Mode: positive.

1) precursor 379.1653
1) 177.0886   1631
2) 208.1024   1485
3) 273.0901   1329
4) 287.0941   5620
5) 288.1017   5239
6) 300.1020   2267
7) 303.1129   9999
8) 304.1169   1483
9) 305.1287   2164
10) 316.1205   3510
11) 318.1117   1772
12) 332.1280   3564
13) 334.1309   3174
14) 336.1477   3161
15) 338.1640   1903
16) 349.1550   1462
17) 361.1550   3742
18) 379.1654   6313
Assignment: Likely formula C22H22N2O4 ([M+H]+, ion C22H23N2O4+). (p = 0.76). Eluted at 260 s.
Assigned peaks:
  287.0941 = C19H13NO2+•
  288.1017 = C19H14NO2+ loss of C3H9NO2
  300.1020 = C20H14NO2+ loss of C2H9NO2
  303.1129 = C19H15N2O2+ loss of C3H8O2
  305.1287 = C19H17N2O2+ loss of C3H6O2
  316.1205 = C20H16N2O2+•
  318.1117 = C20H16NO3+ loss of C2H7NO
  332.1280 = C21H18NO3+ loss of CH5NO
  334.1309 = C20H18N2O3+•
  336.1477 = C20H20N2O3+•
  349.1550 = C21H21N2O3+ loss of CH2O
  361.1550 = C22H21N2O3+ loss of H2O
  379.1654 = precursor

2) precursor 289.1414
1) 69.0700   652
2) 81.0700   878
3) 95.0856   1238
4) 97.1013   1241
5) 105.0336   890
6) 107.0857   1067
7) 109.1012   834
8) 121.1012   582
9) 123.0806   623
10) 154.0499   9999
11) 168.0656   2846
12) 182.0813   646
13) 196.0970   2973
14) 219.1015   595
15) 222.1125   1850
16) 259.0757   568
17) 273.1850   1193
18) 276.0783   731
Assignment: Best ion formula, uncertain: C15H22NaO4+. Another ion of the same compound would help confirm this. Some main peaks are unassigned, so the spectrum may be mixed. Eluted at 261 s.

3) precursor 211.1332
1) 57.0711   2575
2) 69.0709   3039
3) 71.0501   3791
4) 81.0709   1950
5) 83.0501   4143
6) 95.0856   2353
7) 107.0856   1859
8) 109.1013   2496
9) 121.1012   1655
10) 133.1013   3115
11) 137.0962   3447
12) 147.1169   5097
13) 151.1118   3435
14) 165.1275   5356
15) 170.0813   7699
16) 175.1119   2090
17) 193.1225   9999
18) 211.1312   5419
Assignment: Precursor loses H2O to 193.1225, CH2O2 to 165.1275, C2H4O2 to 151.1118, CH2O2 + H2O to 147.1169. By mass alone: 165.1275 C11H17O+, 151.1118 C10H15O+, 147.1169 C11H15+, 137.0962 C9H13O+, 133.1013 C10H13+, 109.1013 C8H13+, 107.0856 C8H11+, 95.0856 C7H11+. Formula: undetermined. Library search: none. Eluted at 261 s.

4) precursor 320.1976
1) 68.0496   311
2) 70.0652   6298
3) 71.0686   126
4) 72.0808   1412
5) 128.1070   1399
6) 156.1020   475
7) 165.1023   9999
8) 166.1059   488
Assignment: By mass alone: 165.1023 C9H13N2O+, 128.1070 C7H14NO+, 72.0808 C4H10N+, 70.0652 C4H8N+. Possible markers: 70.0652 (proline immonium). Ranked ion formulas (unconfirmed): C17H26N3O3+ (score 0.27, explains 90%). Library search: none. Eluted at 262 s.

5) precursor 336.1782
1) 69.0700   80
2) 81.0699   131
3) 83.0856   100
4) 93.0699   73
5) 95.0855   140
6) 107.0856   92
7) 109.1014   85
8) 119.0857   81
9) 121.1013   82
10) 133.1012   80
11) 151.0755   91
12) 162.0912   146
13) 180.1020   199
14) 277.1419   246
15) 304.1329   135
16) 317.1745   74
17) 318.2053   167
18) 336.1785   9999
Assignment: Best ion formula, uncertain: C16H27NNaO5+. (p = 0.57). Eluted at 263 s.
Assigned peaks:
  69.0700 = C5H9+
  81.0699 = C6H9+
  83.0856 = C6H11+
  93.0699 = C7H9+
  95.0855 = C7H11+
  107.0856 = C8H11+
  109.1014 = C8H13+
  119.0857 = C9H11+
  133.1012 = C10H13+
  151.0755 = C9H11O2+ loss of C7H16NNaO3
  162.0912 = C10H12NO+ loss of C6H15NaO4
  180.1020 = C10H14NO2+ loss of C6H13NaO3
  277.1419 = C14H22NaO4+ loss of C2H5NO
  336.1785 = precursor

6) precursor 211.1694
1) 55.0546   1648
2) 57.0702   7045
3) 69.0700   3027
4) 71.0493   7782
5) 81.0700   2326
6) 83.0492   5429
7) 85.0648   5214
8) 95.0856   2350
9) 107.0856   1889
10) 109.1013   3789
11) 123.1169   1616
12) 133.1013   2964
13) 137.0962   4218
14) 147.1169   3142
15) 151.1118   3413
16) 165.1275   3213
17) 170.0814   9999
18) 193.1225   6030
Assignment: Likely formula C13H22O2 ([M+H]+, ion C13H23O2+). (p = 0.80). Eluted at 264 s.
Assigned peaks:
  55.0546 = C4H7+ loss of C9H16O2
  57.0702 = C4H9+ loss of C9H14O2
  69.0700 = C5H9+ loss of C8H14O2
  71.0493 = C4H7O+ loss of C9H16O
  81.0700 = C6H9+ loss of C7H14O2
  83.0492 = C5H7O+ loss of C8H16O
  85.0648 = C5H9O+ loss of C8H14O
  95.0856 = C7H11+ loss of C6H12O2
  107.0856 = C8H11+ loss of C5H12O2
  109.1013 = C8H13+ loss of C5H10O2
  133.1013 = C10H13+ loss of C3H10O2
  137.0962 = C9H13O+ loss of C4H10O
  147.1169 = C11H15+ loss of C2H8O2
  151.1118 = C10H15O+ loss of C3H8O
  165.1275 = C11H17O+ loss of C2H6O

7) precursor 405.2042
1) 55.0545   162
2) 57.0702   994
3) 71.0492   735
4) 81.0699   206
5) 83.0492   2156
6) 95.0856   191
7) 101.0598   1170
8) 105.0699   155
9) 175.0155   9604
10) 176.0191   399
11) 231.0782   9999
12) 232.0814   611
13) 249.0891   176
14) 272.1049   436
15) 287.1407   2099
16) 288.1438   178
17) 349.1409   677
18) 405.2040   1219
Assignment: By mass alone: 101.0598 C5H9O2+, 83.0492 C5H7O+, 71.0492 C4H7O+, 57.0702 C4H9+. Ranked ion formulas (unconfirmed): C24H30NaO4+ (score 0.11, explains 90%). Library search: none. Eluted at 265 s.

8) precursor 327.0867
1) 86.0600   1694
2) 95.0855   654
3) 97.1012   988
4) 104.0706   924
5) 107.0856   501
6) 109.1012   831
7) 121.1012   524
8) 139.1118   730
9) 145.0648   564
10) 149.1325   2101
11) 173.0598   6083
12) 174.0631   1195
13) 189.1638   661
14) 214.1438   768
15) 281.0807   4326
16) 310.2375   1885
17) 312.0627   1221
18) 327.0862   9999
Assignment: Likely formula C18H14O6 ([M+H]+, ion C18H15O6+). Eluted at 266 s.

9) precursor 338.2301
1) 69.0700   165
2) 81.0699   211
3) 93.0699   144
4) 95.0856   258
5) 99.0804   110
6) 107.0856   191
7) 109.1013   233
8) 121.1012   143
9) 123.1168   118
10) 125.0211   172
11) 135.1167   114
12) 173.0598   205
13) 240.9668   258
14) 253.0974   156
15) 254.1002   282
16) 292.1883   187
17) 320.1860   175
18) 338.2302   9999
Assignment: Likely formula C17H33NO4 ([M+Na]+, ion C17H33NNaO4+). Another ion of the same compound would help confirm this. (p = 0.88). Eluted at 266 s.
Assigned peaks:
  69.0700 = C5H9+
  81.0699 = C6H9+
  93.0699 = C7H9+
  95.0856 = C7H11+
  99.0804 = C6H11O+
  107.0856 = C8H11+
  109.1013 = C8H13+
  125.0211 = C4H6NaO3+
  135.1167 = C10H15+
  292.1883 = C15H27NNaO3+ loss of C2H6O
  338.2302 = precursor

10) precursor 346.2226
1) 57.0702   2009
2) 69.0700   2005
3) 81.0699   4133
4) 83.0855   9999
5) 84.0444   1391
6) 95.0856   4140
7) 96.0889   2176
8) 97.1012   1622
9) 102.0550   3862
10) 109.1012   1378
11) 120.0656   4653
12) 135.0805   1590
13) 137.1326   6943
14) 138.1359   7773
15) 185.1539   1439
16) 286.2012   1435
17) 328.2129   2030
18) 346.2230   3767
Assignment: Best ion formula, uncertain: C17H32NO6+. (p = 0.57). Eluted at 267 s.
Assigned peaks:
  57.0702 = C4H9+
  69.0700 = C5H9+
  81.0699 = C6H9+
  83.0855 = C6H11+
  84.0444 = C4H6NO+
  95.0856 = C7H11+
  97.1012 = C7H13+
  102.0550 = C4H8NO2+
  109.1012 = C8H13+
  120.0656 = C4H10NO3+
  135.0805 = C9H11O+
  137.1326 = C10H17+
  185.1539 = C11H21O2+ loss of C6H11NO4
  286.2012 = C15H28NO4+ loss of C2H4O2
  328.2129 = C17H30NO5+ loss of H2O
  346.2230 = precursor
Chance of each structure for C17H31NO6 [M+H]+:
  CC(O)C(NC(=O)CCCCCCCCCCCC(=O)O)C(=O)O (0.14)
  other (0.86)

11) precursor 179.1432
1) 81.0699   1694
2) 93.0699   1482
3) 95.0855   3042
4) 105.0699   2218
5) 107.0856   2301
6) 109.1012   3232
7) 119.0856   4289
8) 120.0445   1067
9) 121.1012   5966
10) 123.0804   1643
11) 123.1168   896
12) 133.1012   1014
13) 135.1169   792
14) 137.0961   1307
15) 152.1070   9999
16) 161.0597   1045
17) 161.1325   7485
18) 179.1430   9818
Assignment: Ion formula C12H19O+; adduct and structure open. (p = 1.00). Eluted at 267 s.
Assigned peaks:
  81.0699 = C6H9+ loss of C6H10O
  93.0699 = C7H9+ loss of C5H10O
  95.0855 = C7H11+ loss of C5H8O
  105.0699 = C8H9+ loss of C4H10O
  107.0856 = C8H11+ loss of C4H8O
  109.1012 = C8H13+ loss of C4H6O
  119.0856 = C9H11+ loss of C3H8O
  123.0804 = C8H11O+ loss of C4H8
  133.1012 = C10H13+ loss of C2H6O
  135.1169 = C10H15+ loss of C2H4O
  137.0961 = C9H13O+ loss of C3H6
  161.1325 = C12H17+ loss of H2O
  179.1430 = precursor

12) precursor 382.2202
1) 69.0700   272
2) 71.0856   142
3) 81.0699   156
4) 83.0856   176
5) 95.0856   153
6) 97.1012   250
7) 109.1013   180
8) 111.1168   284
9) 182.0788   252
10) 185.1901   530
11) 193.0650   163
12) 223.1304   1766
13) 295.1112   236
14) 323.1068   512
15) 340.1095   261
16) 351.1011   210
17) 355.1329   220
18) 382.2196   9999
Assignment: Best ion formula, uncertain: C18H33NNaO6+. (p = 0.63). Eluted at 268 s.
Assigned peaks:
  69.0700 = C5H9+
  71.0856 = C5H11+
  81.0699 = C6H9+
  83.0856 = C6H11+
  95.0856 = C7H11+
  97.1012 = C7H13+
  109.1013 = C8H13+
  111.1168 = C8H15+
  182.0788 = C7H13NNaO3+
  185.1901 = C12H25O+ loss of C6H8NNaO5
  223.1304 = C11H20NaO3+ loss of C7H13NO3
  382.2196 = precursor

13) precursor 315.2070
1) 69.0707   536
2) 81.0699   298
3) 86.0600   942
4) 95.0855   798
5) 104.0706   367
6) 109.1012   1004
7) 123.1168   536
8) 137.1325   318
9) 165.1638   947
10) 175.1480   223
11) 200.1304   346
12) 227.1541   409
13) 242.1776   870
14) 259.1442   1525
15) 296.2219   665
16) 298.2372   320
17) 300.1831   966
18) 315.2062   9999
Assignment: Ion formula C19H27N2O2+; adduct and structure open. A better scan would help confirm this. (p = 0.95). Eluted at 269 s.
Assigned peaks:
  69.0707 = C5H9+
  81.0699 = C6H9+
  86.0600 = C4H8NO+
  95.0855 = C7H11+
  104.0706 = C4H10NO2+
  109.1012 = C8H13+
  137.1325 = C10H17+ loss of C9H10N2O2
  165.1638 = C12H21+ loss of C7H6N2O2
  175.1480 = C13H19+ loss of C6H8N2O2
  200.1304 = C13H16N2+•
  227.1541 = C15H19N2+ loss of C4H8O2
  242.1776 = C16H22N2+•
  259.1442 = C15H19N2O2+ loss of C4H8
  300.1831 = C18H24N2O2+•
  315.2062 = precursor

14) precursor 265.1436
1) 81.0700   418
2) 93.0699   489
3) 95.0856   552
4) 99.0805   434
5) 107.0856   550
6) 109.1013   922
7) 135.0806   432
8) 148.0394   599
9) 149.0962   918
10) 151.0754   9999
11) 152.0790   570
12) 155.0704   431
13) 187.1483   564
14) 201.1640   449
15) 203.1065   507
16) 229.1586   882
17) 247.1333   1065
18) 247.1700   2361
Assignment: [M+H]+ of C15H20O4; best candidate, uncertain: Gamma-CEHC, Cc1c(O)cc2c(c1C)OC(C)(CCC(=O)O)CC2. (p = 0.52). Eluted at 269 s.
Assigned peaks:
  81.0700 = C6H9+ loss of C9H12O4
  93.0699 = C7H9+ loss of C8H12O4
  95.0856 = C7H11+ loss of C8H10O4
  99.0805 = C6H11O+ loss of C9H10O3
  107.0856 = C8H11+ loss of C7H10O4
  109.1013 = C8H13+ loss of C7H8O4
  135.0806 = C9H11O+ loss of C6H10O3
  149.0962 = C10H13O+ loss of C5H8O3
  151.0754 = C9H11O2+ loss of C6H10O2
  155.0704 = C8H11O3+ loss of C7H10O
  187.1483 = C14H19+ loss of CH2O4
  203.1065 = C13H15O2+ loss of C2H6O2
  247.1333 = C15H19O3+ loss of H2O
Chance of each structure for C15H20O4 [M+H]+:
  Gamma-CEHC, Cc1c(O)cc2c(c1C)OC(C)(CCC(=O)O)CC2 (0.52)
  Cc1cc(O)c(C)c2c1OC(C)(CCC(=O)O)CC2 (0.17)
  Cc1cc2c(c(C)c1O)CCC(C)(CCC(=O)O)O2 (0.03)
  other (0.28)

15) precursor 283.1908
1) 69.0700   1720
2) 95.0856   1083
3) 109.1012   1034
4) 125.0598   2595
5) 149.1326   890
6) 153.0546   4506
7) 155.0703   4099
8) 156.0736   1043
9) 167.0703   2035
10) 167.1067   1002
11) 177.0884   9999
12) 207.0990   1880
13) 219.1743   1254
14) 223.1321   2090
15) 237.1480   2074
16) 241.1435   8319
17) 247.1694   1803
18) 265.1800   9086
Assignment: Likely formula C16H26O4 ([M+H]+, ion C16H27O4+). (p = 0.97). Eluted at 271 s.
Assigned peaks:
  69.0700 = C5H9+
  95.0856 = C7H11+ loss of C9H16O4
  109.1012 = C8H13+ loss of C8H14O4
  125.0598 = C7H9O2+ loss of C9H18O2
  149.1326 = C11H17+ loss of C5H10O4
  153.0546 = C8H9O3+ loss of C8H18O
  155.0703 = C8H11O3+ loss of C8H16O
  167.0703 = C9H11O3+ loss of C7H16O
  167.1067 = C10H15O2+ loss of C6H12O2
  219.1743 = C15H23O+ loss of CH2O2 + H2O
  223.1321 = C13H19O3+ loss of C3H8O
  237.1480 = C14H21O3+ loss of C2H6O
  241.1435 = C13H21O4+ loss of C3H6
  247.1694 = C16H23O2+ loss of 2 H2O
  265.1800 = C16H25O3+ loss of H2O

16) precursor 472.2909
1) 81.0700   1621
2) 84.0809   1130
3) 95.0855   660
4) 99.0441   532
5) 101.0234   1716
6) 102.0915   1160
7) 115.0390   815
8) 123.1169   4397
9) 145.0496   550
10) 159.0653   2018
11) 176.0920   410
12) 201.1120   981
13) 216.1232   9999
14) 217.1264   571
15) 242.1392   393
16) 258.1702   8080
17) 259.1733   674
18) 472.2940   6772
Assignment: Ranked ion formulas (unconfirmed): C24H42NO8+ (score 0.85, explains 93%). Assuming C24H42NO8+: main product ions: 258.1702 C13H24NO4+, 216.1232 C10H18NO4+, 201.1120 C10H17O4+, 176.0920 C7H14NO4+, 159.0653 C7H11O4+, 145.0496 C6H9O4+, 115.0390 C5H7O3+, 101.0234 C4H5O3+, 99.0441 C5H7O2+, 95.0855 C7H11+, 81.0700 C6H9+. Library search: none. Eluted at 271 s.

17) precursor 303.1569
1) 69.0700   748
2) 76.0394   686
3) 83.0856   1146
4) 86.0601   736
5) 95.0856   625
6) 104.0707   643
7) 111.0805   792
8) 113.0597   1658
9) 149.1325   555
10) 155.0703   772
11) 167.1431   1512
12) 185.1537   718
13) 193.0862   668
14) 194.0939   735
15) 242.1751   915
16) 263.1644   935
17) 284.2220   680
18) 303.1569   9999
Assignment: Likely formula C16H24O4 ([M+Na]+, ion C16H24NaO4+). Another ion of the same compound would help confirm this. (p = 0.70). Eluted at 271 s.
Assigned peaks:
  69.0700 = C5H9+
  83.0856 = C6H11+
  95.0856 = C7H11+
  111.0805 = C7H11O+ loss of C9H13NaO3
  113.0597 = C6H9O2+ loss of C10H15NaO2
  149.1325 = C11H17+ loss of C5H7NaO4
  155.0703 = C8H11O3+ loss of C8H13NaO
  167.1431 = C11H19O+ loss of C5H5NaO3
  185.1537 = C11H21O2+ loss of C5H3NaO2
  193.0862 = C11H13O3+ loss of C5H11NaO
  194.0939 = C11H14O3+•
  263.1644 = C16H23O3+ loss of HNaO
  303.1569 = precursor

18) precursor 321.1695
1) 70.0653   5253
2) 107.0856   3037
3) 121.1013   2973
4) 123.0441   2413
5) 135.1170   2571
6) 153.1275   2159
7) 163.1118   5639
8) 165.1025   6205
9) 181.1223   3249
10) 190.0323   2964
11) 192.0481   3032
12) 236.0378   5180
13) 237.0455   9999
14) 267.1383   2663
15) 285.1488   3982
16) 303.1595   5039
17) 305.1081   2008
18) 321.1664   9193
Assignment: Precursor loses H2O to 303.1595, 2 H2O to 285.1488, 3 H2O to 267.1383. By mass alone: 165.1025 C9H13N2O+, 163.1118 C11H15O+, 153.1275 C10H17O+, 135.1170 C10H15+, 123.0441 C7H7O2+, 107.0856 C8H11+, 70.0653 C4H8N+. Possible markers: 70.0653 (proline immonium). Formula: undetermined. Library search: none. Eluted at 271 s.

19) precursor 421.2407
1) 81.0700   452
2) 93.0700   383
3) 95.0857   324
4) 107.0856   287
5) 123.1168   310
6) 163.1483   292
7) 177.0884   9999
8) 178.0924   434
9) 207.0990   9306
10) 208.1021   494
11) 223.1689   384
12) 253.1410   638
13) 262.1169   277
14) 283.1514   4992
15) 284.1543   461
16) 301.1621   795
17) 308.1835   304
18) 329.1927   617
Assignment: Likely COCOCN(COC)c1nc(N(COC)COC)nc(N(COC)COC)n1 (C16H32N6O7, [M+H]+). Class: Organonitrogen compounds. (p = 0.75). Eluted at 272 s.
Assigned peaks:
  81.0700 = C6H9+
  177.0884 = C7H9N6+
  207.0990 = C8H11N6O+
  301.1621 = C11H21N6O4+ loss of C5H12O3
  329.1927 = C13H25N6O4+ loss of C3H8O3
Chance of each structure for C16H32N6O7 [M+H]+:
  COCOCN(COC)c1nc(N(COC)COC)nc(N(COC)COC)n1 (0.75)
  other (0.25)

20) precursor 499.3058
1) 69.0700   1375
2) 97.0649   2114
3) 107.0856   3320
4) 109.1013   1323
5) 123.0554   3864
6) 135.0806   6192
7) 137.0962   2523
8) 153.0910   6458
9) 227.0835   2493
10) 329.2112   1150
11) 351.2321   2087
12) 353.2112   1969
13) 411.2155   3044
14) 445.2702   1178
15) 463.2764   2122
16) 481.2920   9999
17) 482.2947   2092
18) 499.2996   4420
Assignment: Best ion formula, uncertain: C30H43O6+. (p = 0.83). Eluted at 272 s.
Assigned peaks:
  69.0700 = C5H9+
  97.0649 = C6H9O+
  107.0856 = C8H11+
  109.1013 = C8H13+
  135.0806 = C9H11O+
  137.0962 = C9H13O+
  153.0910 = C9H13O2+
  329.2112 = C21H29O3+ loss of C9H14O3
  351.2321 = C24H31O2+ loss of C6H12O4
  353.2112 = C23H29O3+ loss of C7H14O3
  411.2155 = C25H31O5+ loss of C5H12O
Chance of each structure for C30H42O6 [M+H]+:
  Cucurbitacin S, CC1C(=O)CC(C(C)(C)O)OC2CC3(C)C4CC=C5C(C=C(O)C(=O)C5(C)C)C4(C)C(=O)CC3(C)C21 (0.21)
  other (0.79)

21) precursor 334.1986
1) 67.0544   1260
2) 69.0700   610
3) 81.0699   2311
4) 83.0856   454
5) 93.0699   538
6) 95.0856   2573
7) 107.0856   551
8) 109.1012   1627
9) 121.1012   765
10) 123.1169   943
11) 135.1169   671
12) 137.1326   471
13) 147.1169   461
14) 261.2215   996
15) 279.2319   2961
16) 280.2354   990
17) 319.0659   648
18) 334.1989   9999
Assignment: Best ion formula, uncertain: C17H29NNaO4+. Another ion of the same compound would help confirm this. (p = 0.78). Eluted at 273 s.
Assigned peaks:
  67.0544 = C5H7+
  69.0700 = C5H9+
  81.0699 = C6H9+
  83.0856 = C6H11+
  93.0699 = C7H9+
  95.0856 = C7H11+
  107.0856 = C8H11+
  109.1012 = C8H13+
  135.1169 = C10H15+ loss of C7H14NNaO4
  137.1326 = C10H17+ loss of C7H12NNaO4
  147.1169 = C11H15+ loss of C6H14NNaO4
  334.1989 = precursor

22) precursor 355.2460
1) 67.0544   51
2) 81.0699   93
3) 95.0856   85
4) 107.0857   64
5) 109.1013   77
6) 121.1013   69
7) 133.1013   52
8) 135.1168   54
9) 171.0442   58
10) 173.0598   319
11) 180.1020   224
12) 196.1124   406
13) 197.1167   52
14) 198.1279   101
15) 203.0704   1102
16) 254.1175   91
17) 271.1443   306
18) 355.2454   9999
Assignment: Best ion formula, uncertain: C18H36NaO5+. Another ion of the same compound would help confirm this. Eluted at 273 s.

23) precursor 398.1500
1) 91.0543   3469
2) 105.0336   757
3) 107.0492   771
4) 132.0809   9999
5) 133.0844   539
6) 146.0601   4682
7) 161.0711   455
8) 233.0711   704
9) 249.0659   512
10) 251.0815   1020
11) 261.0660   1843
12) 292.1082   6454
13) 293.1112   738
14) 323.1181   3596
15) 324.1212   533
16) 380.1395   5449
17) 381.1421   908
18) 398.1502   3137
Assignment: Likely benzomalvin E, CN1C(=O)c2ccccc2-n2c(nc3ccccc3c2=O)C1C(O)c1ccccc1 (C24H19N3O3, [M+H]+). Class: Pyrimidodiazepines. (p = 0.72). Eluted at 274 s.
Assigned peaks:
  91.0543 = C7H7+ benzyl/tropylium
  105.0336 = C7H5O+ benzoyl
  107.0492 = C7H7O+
  132.0809 = C9H10N+
  146.0601 = C9H8NO+
  161.0711 = C9H9N2O+
  233.0711 = C15H9N2O+ loss of C9H11NO2
  249.0659 = C15H9N2O2+ loss of C9H11NO
  251.0815 = C15H11N2O2+ loss of C9H9NO
  261.0660 = C16H9N2O2+ loss of C8H11NO
  292.1082 = C17H14N3O2+ loss of C7H6O
  323.1181 = C22H15N2O+ loss of C2H5NO2
  380.1395 = C24H18N3O2+ loss of H2O
  398.1502 = precursor
Chance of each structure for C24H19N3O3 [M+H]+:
  benzomalvin E, CN1C(=O)c2ccccc2-n2c(nc3ccccc3c2=O)C1C(O)c1ccccc1 (0.72)
  other (0.28)

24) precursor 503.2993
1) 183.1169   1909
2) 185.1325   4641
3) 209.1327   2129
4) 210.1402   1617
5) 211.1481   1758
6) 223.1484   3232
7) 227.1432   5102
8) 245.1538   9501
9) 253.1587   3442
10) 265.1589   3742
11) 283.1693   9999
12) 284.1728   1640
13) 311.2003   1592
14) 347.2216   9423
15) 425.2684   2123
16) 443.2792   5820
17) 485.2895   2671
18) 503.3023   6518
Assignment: Best ion formula, uncertain: C29H43O7+. (p = 0.61). Eluted at 274 s.
Assigned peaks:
  183.1169 = C14H15+
  185.1325 = C14H17+
  209.1327 = C16H17+
  210.1402 = C16H18+•
  211.1481 = C16H19+
  223.1484 = C17H19+
  227.1432 = C16H19O+
  245.1538 = C16H21O2+
  253.1587 = C18H21O+
  265.1589 = C19H21O+
  283.1693 = C19H23O2+
  311.2003 = C21H27O2+ loss of C8H16O5
  347.2216 = C21H31O4+ loss of C8H12O3
  425.2684 = C27H37O4+ loss of C2H6O3
  443.2792 = C27H39O5+ loss of C2H4O2
  485.2895 = C29H41O6+ loss of H2O
  503.3023 = precursor

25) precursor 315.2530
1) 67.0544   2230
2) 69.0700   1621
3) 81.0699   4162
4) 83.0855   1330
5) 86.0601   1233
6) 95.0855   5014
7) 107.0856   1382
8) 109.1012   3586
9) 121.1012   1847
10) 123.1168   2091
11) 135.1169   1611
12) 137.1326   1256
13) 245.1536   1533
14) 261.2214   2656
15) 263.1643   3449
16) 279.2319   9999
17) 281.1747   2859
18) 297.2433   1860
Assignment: Likely formula C18H34O4 ([M+H]+, ion C18H35O4+). Class: Fatty Acyls. (p = 0.74). Eluted at 275 s.
Assigned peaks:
  67.0544 = C5H7+
  69.0700 = C5H9+
  81.0699 = C6H9+
  83.0855 = C6H11+
  95.0855 = C7H11+
  107.0856 = C8H11+
  109.1012 = C8H13+
  135.1169 = C10H15+ loss of C8H20O4
  137.1326 = C10H17+ loss of C8H18O4
  261.2214 = C18H29O+ loss of 3 H2O
  279.2319 = C18H31O2+ loss of 2 H2O
  297.2433 = C18H33O3+ loss of H2O

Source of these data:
Organism or sample type: Alternaria
Instrument: Q Exactive
Preparation in this study: 3 weeks solid Cheerios culture, ethyl acetate extraction, resuspended in 9:1 methanol-water with sulfadimethoxine; Vanquish C18 (Kinetex) reverse phase, Q Exactive Plus, positive ESI.
This injection: time: 3 weeks; extract: ethyl acetate; method: C18 reverse phase, positive ESI, Q Exactive; material: fungal culture extract
Project: Chemical and Genetic Fungal Diversity
Tags: LCMS, ALTERNARIA
